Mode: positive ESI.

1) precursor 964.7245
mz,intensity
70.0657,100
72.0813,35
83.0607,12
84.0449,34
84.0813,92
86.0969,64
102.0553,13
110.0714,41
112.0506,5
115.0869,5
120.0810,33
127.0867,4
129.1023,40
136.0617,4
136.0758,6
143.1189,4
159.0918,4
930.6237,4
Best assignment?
Small ions: 120.0810 C8H10N+, 110.0714 C5H8N3+, 102.0553 C4H8NO2+, 86.0969 C5H12N+, 84.0813 C5H10N+, 84.0449 C4H6NO+, 83.0607 C4H7N2+, 72.0813 C4H10N+, 70.0657 C4H8N+. RT = 6.2 min

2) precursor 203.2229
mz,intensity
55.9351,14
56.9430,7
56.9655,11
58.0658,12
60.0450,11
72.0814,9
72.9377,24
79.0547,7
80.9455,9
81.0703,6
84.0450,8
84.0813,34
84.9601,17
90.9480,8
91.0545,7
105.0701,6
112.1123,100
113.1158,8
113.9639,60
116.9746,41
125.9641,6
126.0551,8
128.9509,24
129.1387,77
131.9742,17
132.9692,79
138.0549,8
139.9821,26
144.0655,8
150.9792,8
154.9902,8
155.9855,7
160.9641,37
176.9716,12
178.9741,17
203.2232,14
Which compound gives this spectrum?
Ion formula C10H27N4+; adduct and structure open. Much of the strong signal is not assigned to this ion. RT = 6.2 min

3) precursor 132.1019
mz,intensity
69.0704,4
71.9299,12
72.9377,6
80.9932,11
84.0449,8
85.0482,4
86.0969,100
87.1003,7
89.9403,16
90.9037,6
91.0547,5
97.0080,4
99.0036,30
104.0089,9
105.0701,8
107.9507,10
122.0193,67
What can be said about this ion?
Likely formula C6H13NO2 ([M+H]+, ion C6H14NO2+). Much of the strong signal is not assigned to this ion. RT = 6.3 min

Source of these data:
Source: Mus musculus
MS platform: Q Exactive
Treatment: vehicle
Latitude and longitude as deposited: 35.19 N, 97.44 W
Material: heart slices
Method: C8 column, positive mode, Q Exactive
Extract: methanol-water (1:1)
Project: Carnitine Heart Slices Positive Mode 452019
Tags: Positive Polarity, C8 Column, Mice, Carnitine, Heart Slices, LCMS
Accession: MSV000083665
